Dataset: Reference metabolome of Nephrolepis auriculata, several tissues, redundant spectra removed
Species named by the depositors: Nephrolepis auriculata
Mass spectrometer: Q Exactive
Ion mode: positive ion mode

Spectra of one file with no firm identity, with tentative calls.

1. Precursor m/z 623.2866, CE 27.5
[623.287,999] <C36H39N4O6+ precursor>
[605.277,98] <C36H37N4O5+ (H2O lost)>
[533.256,82] <C33H33N4O3+ (C3H6O3 lost)>
[433.202,60] <C27H29O5+ (C9H10N4O lost)>
[458.209,56] <C27H28N3O4+ (C9H11NO2 lost)>
[447.220,55] <C29H27N4O+ (C7H12O5 lost)>
[459.216,49] <C27H29N3O4+•>
[518.232,44] <C32H30N4O3+•>
[460.228,43] <C32H30NO2+ (C4H9N3O4 lost)>
[431.181,41] <C34H23+ (C2H16N4O6 lost)>
[563.264,41]
[445.203,38]
[446.210,33]
[535.269,27]
[463.213,26]
[419.225,25] <C28H27N4+>
[477.229,24]
[79.055,21] <C6H7+>
[81.071,21] <C6H9+>
[444.195,21]
[545.254,21] <C31H35N3O6+•>
[67.055,20] <C5H7+>
Result: Ion formula probably C36H39N4O6+. (p = 0.63)

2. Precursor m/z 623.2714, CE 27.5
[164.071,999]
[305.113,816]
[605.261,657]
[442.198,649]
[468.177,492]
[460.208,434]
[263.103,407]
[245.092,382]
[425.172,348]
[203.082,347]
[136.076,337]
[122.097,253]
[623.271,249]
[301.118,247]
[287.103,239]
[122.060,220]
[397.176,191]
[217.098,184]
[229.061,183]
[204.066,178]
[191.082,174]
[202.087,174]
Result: Candidate ion formulas, none certain: C32H39N4O9+, score 0.34. Fragments with one fitting formula: 136.076 C8H10NO+, 122.097 C8H12N+, 122.060 C7H8NO+.

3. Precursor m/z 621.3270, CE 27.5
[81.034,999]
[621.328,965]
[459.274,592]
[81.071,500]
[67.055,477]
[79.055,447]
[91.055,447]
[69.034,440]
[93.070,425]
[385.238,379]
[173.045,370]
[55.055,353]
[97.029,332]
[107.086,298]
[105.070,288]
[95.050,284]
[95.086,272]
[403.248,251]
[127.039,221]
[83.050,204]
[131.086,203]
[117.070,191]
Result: Fragments with one fitting formula: 173.045 C7H9O5+, 131.086 C10H11+, 127.039 C6H7O3+, 117.070 C9H9+, 107.086 C8H11+, 105.070 C8H9+, 97.029 C5H5O2+, 95.086 C7H11+, 95.050 C6H7O+, 93.070 C7H9+, 91.055 C7H7+, 83.050 C5H7O+, 81.071 C6H9+, 81.034 C5H5O+.

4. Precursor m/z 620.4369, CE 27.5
[140.107,999] <C8H14NO+>
[440.374,513] <C26H50NO4+ (C6H12O6 lost)>
[122.097,341] <C8H12N+>
[128.107,272] <C7H14NO+>
[123.081,215] <C8H11O+>
[94.066,185] <C6H8N+>
[422.363,181] <C26H48NO3+ (C6H14O7 lost)>
[93.070,177] <C7H9+>
[95.086,171] <C7H11+>
[111.081,133] <C7H11O+>
[79.055,122] <C6H7+>
[141.091,121] <C8H13O2+>
[105.070,120] <C8H9+>
[81.071,106] <C6H9+>
[67.055,103] <C5H7+>
[410.363,86] <C25H48NO3+>
[110.097,81] <C7H12N+>
[158.118,81] <C8H16NO2+>
[300.290,71] <C18H38NO2+>
[91.055,49] <C7H7+>
[82.066,47] <C5H8N+>
[55.055,44] <C4H7+>
Result: Probably HexCer 26:1;O4, C32H61NO10, as [M+H]+. (p = 0.79)

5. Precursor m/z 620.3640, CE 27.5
[127.039,999] <C6H7O3+>
[99.045,627] <C5H7O2+>
[81.071,460] <C6H9+>
[67.055,450] <C5H7+>
[81.034,370] <C5H5O+>
[95.086,354] <C7H11+>
[93.070,344] <C7H9+>
[97.029,338] <C5H5O2+>
[69.034,333] <C4H5O+>
[423.274,324]
[109.029,314] <C6H5O2+>
[79.055,293] <C6H7+>
[109.102,249] <C8H13+>
[261.222,225] <C18H29O+>
[121.101,207] <C9H13+>
[85.029,182] <C4H5O2+>
[107.086,177] <C8H11+>
[55.019,161] <C3H3O+>
[145.050,159] <C6H9O4+>
[105.070,154] <C8H9+>
[91.055,149] <C7H7+>
[119.086,142] <C9H11+>
Result: Tentatively CCC=CCC=CCC=CCCCCCCCC(=O)OCC1OC(CO)(OC2OC(CO)C(O)C(O)C2O)C(O)C1O or a related isomer (C30H50O12, [M+NH4]+). (p = 0.51).
Possible structures for C30H50O12 [M+NH4]+ (probability): CCC=CCC=CCC=CCCCCCCCC(=O)OCC1OC(CO)(OC2OC(CO)C(O)C(O)C2O)C(O)C1O 0.08; CCC=CCC=CCC=CCCCCCCCC(=O)OCC1OC(OC2(CO)OC(CO)C(O)C2O)C(O)C(O)C1O 0.07; CCC=CCC=CCC=CCCCCCCCC(=O)OCC1(OC2OC(CO)C(O)C(O)C2O)OC(CO)C(O)C1O 0.07; none of these 0.78

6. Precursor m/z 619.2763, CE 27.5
[259.144,999] <C15H19N2O2+>
[382.212,671]
[456.213,582] <C24H30N3O6+ (C9H9NO2 lost)>
[619.276,382] <C33H39N4O8+ precursor>
[426.202,341]
[241.134,131] <C15H17N2O+>
[482.193,110] <C25H28N3O7+ (C8H11NO lost)>
[380.197,90] <C22H26N3O3+>
[589.266,87] <C32H37N4O7+ (CH2O lost)>
[285.123,64] <C16H17N2O3+>
[164.071,49] <C9H10NO2+>
[199.123,47] <C13H15N2+>
[200.131,43]
[258.137,43]
[452.181,37]
[408.192,33]
[425.194,26]
Result: Ion formula probably C33H39N4O8+. (p = 0.51)

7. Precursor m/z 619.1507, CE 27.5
[153.055,999] <C8H9O3+>
[163.039,987] <C9H7O3+>
[339.072,579] <C15H15O9+>
[203.034,488] <C11H7O4+>
[195.066,435] <C10H11O4+>
[85.029,277] <C4H5O2+>
[279.050,261] <C13H11O7+>
[127.039,214] <C6H7O3+>
[87.008,161] <C3H3O3+>
[69.034,155] <C4H5O+>
[109.029,150] <C6H5O2+>
[97.029,146] <C5H5O2+>
[291.049,144]
[135.044,134] <C8H7O2+>
[81.034,107] <C5H5O+>
[147.044,104] <C9H7O2+>
[105.019,99] <C3H5O4+>
[145.029,98] <C9H5O2+>
[145.049,77] <C6H9O4+>
[215.035,73] <C12H7O4+>
[321.060,69]
[261.038,65]
Result: Ion formula probably C25H31O18+. (p = 0.60)

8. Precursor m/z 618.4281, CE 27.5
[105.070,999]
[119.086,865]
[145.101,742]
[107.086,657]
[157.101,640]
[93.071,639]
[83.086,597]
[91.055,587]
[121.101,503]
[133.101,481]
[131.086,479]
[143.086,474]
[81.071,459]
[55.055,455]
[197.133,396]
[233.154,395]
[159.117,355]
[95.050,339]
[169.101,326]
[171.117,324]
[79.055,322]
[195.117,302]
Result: Candidate ion formulas, none certain: C36H61NO5P+, score 0.13. Fragments with one fitting formula: 169.101 C13H13+, 159.117 C12H15+, 157.101 C12H13+, 145.101 C11H13+, 143.086 C11H11+, 133.101 C10H13+, 131.086 C10H11+, 121.101 C9H13+, 119.086 C9H11+, 107.086 C8H11+, 105.070 C8H9+, 95.050 C6H7O+, 93.071 C7H9+, 91.055 C7H7+, 83.086 C6H11+, 79.055 C6H7+.

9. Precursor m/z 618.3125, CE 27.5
[153.091,999] <C9H13O2+>
[293.211,761] <C18H29O3+>
[275.201,490] <C18H27O2+>
[353.232,381] <C20H33O5+>
[335.222,231] <C20H31O4+>
[149.133,174] <C11H17+>
[85.029,169] <C4H5O2+>
[163.112,156] <C11H15O+>
[81.071,148] <C6H9+>
[123.117,145] <C9H15+>
[107.086,138] <C8H11+>
[127.039,134] <C6H7O3+>
[97.029,133] <C5H5O2+>
[127.076,123] <C7H11O2+>
[111.081,111] <C7H11O+>
[83.086,105] <C6H11+>
[95.086,104] <C7H11+>
[165.091,104] <C10H13O2+>
[257.190,104] <C18H25O+>
[93.071,93] <C7H9+>
[109.029,93] <C6H5O2+>
[299.200,93]
Result: Ion formula probably C29H48NO13+. (p = 0.61)

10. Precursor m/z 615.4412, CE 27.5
[615.442,999] <C41H59O4+ precursor>
[221.153,956] <C14H21O2+>
[119.086,950] <C9H11+>
[105.070,695] <C8H9+>
[93.070,609] <C7H9+>
[133.101,585] <C10H13+>
[107.086,533] <C8H11+>
[95.086,504] <C7H11+>
[145.101,503] <C11H13+>
[91.055,471] <C7H7+>
[151.075,427] <C9H11O2+>
[131.086,424] <C10H11+>
[123.081,419] <C8H11O+>
[121.101,410] <C9H13+>
[81.071,404] <C6H9+>
[165.091,363] <C10H13O2+>
[67.055,359] <C5H7+>
[159.117,358] <C12H15+>
[583.416,302] <C40H55O3+ (CH4O lost)>
[79.055,296] <C6H7+>
[157.102,283] <C12H13+>
[143.086,256] <C11H11+>
Result: Ion formula probably C41H59O4+. (p = 0.64)

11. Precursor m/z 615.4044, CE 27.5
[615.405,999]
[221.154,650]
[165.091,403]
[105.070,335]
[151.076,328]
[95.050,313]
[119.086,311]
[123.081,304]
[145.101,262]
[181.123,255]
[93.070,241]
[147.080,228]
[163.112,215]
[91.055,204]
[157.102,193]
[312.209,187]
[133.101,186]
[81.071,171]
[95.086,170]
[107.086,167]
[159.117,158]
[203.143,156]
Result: Candidate ion formulas, none certain: C40H55O5+, score 0.89. Top candidate: [M+H]+ of C40H54O5. Under C40H55O5+: fragment formulas: 221.154 C14H21O2+, 203.143 C14H19O+, 181.123 C11H17O2+, 165.091 C10H13O2+, 163.112 C11H15O+, 159.117 C12H15+, 157.102 C12H13+, 151.076 C9H11O2+, 147.080 C10H11O+, 145.101 C11H13+, 133.101 C10H13+, 123.081 C8H11O+, 119.086 C9H11+, 107.086 C8H11+, 105.070 C8H9+, 95.086 C7H11+, 95.050 C6H7O+, 93.070 C7H9+, 91.055 C7H7+, 81.071 C6H9+.

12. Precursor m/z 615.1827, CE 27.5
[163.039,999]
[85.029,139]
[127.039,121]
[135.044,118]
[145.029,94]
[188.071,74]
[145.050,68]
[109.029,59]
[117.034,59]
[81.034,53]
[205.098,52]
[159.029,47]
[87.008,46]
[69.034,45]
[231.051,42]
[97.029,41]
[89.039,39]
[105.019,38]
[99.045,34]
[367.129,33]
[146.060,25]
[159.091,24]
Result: Candidate ion formulas, none certain: C29H31N2O13+, score 0.22. Fragments with one fitting formula: 145.050 C6H9O4+, 127.039 C6H7O3+, 109.029 C6H5O2+, 85.029 C4H5O2+.

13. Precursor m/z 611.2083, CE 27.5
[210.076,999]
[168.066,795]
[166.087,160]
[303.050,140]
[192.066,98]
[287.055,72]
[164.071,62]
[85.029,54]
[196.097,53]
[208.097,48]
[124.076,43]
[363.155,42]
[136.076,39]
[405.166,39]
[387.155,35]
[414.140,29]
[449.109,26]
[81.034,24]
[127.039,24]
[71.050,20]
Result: Candidate ion formulas, none certain: C27H35N2O14+, score 0.74; C19H39N4O16S+, score 0.15. Top candidate: [M+H]+ of C27H34N2O14. Under C27H35N2O14+: assigned ions: 303.050 C15H11O7+, 287.055 C15H11O6+, 210.076 C10H12NO4+, 208.097 C11H14NO3+, 196.097 C10H14NO3+, 192.066 C10H10NO3+, 168.066 C8H10NO3+, 166.087 C9H12NO2+, 164.071 C9H10NO2+, 124.076 C7H10NO+, 85.029 C4H5O2+.

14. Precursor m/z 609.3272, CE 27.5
[81.034,999] <C5H5O+>
[609.330,837] <C32H49O11+ precursor>
[67.055,583] <C5H7+>
[93.070,548] <C7H9+>
[79.055,519] <C6H7+>
[211.133,488] <C12H19O3+>
[81.071,480] <C6H9+>
[91.055,419] <C7H7+>
[135.117,408] <C10H15+>
[193.122,406] <C12H17O2+>
[107.086,328] <C8H11+>
[83.050,314] <C5H7O+>
[95.050,286] <C6H7O+>
[55.055,279] <C4H7+>
[97.029,237] <C5H5O2+>
[105.070,223] <C8H9+>
[119.086,201] <C9H11+>
[85.029,185] <C4H5O2+>
[69.034,184] <C4H5O+>
[83.086,179] <C6H11+>
[69.071,172] <C5H9+>
[95.086,171] <C7H11+>
Result: Ion formula probably C32H49O11+. (p = 0.81)

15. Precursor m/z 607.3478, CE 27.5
[81.071,999] <C6H9+>
[607.348,985] <C33H51O10+ precursor>
[81.034,711] <C5H5O+>
[67.055,707] <C5H7+>
[93.071,689] <C7H9+>
[79.055,579] <C6H7+>
[91.055,464] <C7H7+>
[107.086,370] <C8H11+>
[95.086,331] <C7H11+>
[149.133,271] <C11H17+>
[69.071,235] <C5H9+>
[55.055,231] <C4H7+>
[105.070,231] <C8H9+>
[195.138,213] <C12H19O2+>
[131.086,206] <C10H11+>
[69.034,201] <C4H5O+>
[121.102,187] <C9H13+>
[83.050,179] <C5H7O+>
[159.117,166] <C12H15+>
[339.181,166] <C18H27O6+>
[109.029,162] <C6H5O2+>
[119.086,154] <C9H11+>
Result: Ion formula probably C33H51O10+. (p = 0.78)

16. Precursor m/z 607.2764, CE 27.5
[164.071,999] <C9H10NO2+>
[607.277,322] <C32H39N4O8+ precursor>
[589.266,300] <C32H37N4O7+ (H2O lost)>
[305.113,282] <C15H17N2O5+>
[426.203,270] <C23H28N3O5+ (C9H11NO3 lost)>
[444.214,263] <C23H30N3O6+ (C9H9NO2 lost)>
[136.076,199] <C8H10NO+>
[452.182,197] <C24H26N3O6+ (C8H13NO2 lost)>
[138.092,185] <C8H12NO+>
[314.150,162]
[409.176,149] <C23H25N2O5+ (C9H14N2O3 lost)>
[301.118,139] <C16H17N2O4+>
[263.103,135] <C13H15N2O4+>
[108.081,118] <C7H10N+>
[287.103,103] <C15H15N2O4+>
[203.082,97] <C11H11N2O2+>
[245.093,97] <C13H13N2O3+>
[122.060,87] <C7H8NO+>
[91.055,84] <C7H7+>
[217.098,83] <C12H13N2O2+>
[381.182,75] <C22H25N2O4+>
[122.097,72] <C8H12N+>
Result: C32H39N4O8+; most likely C32H38N4O8 as [M+H]+. No structure assigned. (p = 0.80)

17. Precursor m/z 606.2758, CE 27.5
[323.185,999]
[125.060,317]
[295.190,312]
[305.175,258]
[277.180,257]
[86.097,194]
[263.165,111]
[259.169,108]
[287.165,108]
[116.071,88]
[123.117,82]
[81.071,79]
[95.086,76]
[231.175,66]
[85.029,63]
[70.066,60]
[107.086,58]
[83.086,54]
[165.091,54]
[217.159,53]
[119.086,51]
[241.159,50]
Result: Candidate ion formulas, none certain: C27H44NO14+, score 0.87. Under C27H44NO14+: fragments: 323.185 C18H27O5+, 295.190 C17H27O4+, 287.165 C18H23O3+, 277.180 C17H25O3+, 263.165 C16H23O3+, 259.169 C17H23O2+, 241.159 C17H21O+, 231.175 C16H23O+, 217.159 C15H21O+, 165.091 C10H13O2+, 125.060 C7H9O2+, 123.117 C9H15+, 119.086 C9H11+, 107.086 C8H11+, 95.086 C7H11+, 85.029 C4H5O2+, 83.086 C6H11+, 81.071 C6H9+.

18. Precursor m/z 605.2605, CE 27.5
[468.177,999] <C24H26N3O7+ (C8H11NO lost)>
[301.118,558] <C16H17N2O4+>
[605.261,489] <C32H37N4O8+ precursor>
[261.087,388] <C13H13N2O4+>
[287.103,180] <C15H15N2O4+>
[425.171,118] <C23H25N2O6+ (C9H12N2O2 lost)>
[450.167,103] <C24H24N3O6+ (C8H13NO2 lost)>
[258.113,101] <C15H16NO3+>
[442.198,79] <C23H28N3O6+ (C9H9NO2 lost)>
[154.087,73] <C8H12NO2+>
[397.176,72] <C22H25N2O5+>
[217.097,70] <C12H13N2O2+>
[201.066,56] <C11H9N2O2+>
[273.123,55]
[122.060,54] <C7H8NO+>
[422.171,48]
[180.102,44] <C10H14NO2+>
[241.097,41] <C14H13N2O2+>
[379.166,41] <C22H23N2O4+>
[202.073,40]
[245.093,38]
[257.129,38]
Result: C32H37N4O8+; most likely C32H36N4O8 as [M+H]+. No structure assigned. (p = 0.76)

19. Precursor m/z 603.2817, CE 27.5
[315.134,999]
[138.091,882] <C8H12NO+>
[480.213,480] <C26H30N3O6+ (C7H9NO lost)>
[313.118,388] <C17H17N2O4+>
[110.097,259] <C7H12N+>
[452.218,218]
[166.087,183] <C9H12NO2+>
[120.081,182] <C8H10N+>
[255.113,149] <C15H15N2O2+>
[96.081,136] <C6H10N+>
[297.123,106] <C17H17N2O3+>
[261.124,97] <C14H17N2O3+>
[438.203,97] <C24H28N3O5+ (C9H11NO2 lost)>
[462.202,93]
[269.129,90] <C16H17N2O2+>
[575.286,81]
[108.081,80] <C7H10N+>
[287.139,80] <C16H19N2O3+>
[136.076,74] <C8H10NO+>
[603.281,74] <C33H39N4O7+ precursor>
[243.113,69] <C14H15N2O2+>
[295.108,67] <C17H15N2O3+>
Result: C33H39N4O7+; most likely C33H38N4O7 as [M+H]+. No structure assigned. Likely class: Tetrapyrroles and derivatives. (p = 0.94)

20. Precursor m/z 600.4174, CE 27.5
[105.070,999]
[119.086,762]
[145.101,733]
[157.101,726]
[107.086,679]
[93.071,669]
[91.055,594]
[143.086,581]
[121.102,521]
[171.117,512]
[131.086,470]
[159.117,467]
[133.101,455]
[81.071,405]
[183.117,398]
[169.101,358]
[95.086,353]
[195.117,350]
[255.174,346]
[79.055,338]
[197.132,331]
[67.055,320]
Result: Candidate ion formulas, none certain: C36H59NO4P+, score 0.15. Fragments with one fitting formula: 171.117 C13H15+, 169.101 C13H13+, 159.117 C12H15+, 157.101 C12H13+, 145.101 C11H13+, 143.086 C11H11+, 133.101 C10H13+, 131.086 C10H11+, 121.102 C9H13+, 119.086 C9H11+, 107.086 C8H11+, 105.070 C8H9+, 95.086 C7H11+, 93.071 C7H9+, 91.055 C7H7+.

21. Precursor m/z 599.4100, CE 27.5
[221.154,999] <C14H21O2+>
[599.410,567] <C40H55O4+ precursor>
[165.091,480] <C10H13O2+>
[119.086,269] <C9H11+>
[147.081,224] <C10H11O+>
[93.070,215] <C7H9+>
[105.070,214] <C8H9+>
[203.143,181] <C14H19O+>
[157.101,173] <C12H13+>
[247.170,165] <C16H23O2+>
[145.101,147] <C11H13+>
[91.055,145] <C7H7+>
[121.102,142] <C9H13+>
[81.071,137] <C6H9+>
[133.101,128] <C10H13+>
[123.081,123] <C8H11O+>
[95.086,121] <C7H11+>
[107.086,115] <C8H11+>
[131.086,115] <C10H11+>
[137.096,113] <C9H13O+>
[183.117,111] <C14H15+>
[171.117,109] <C13H15+>
Result: Ion formula probably C40H55O4+. (p = 0.81)

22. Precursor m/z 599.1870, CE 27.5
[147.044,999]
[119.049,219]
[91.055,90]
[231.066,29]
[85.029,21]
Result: Candidate ion formulas, none certain: C29H31N2O12+, score 0.21. Fragments with one fitting formula: 91.055 C7H7+.
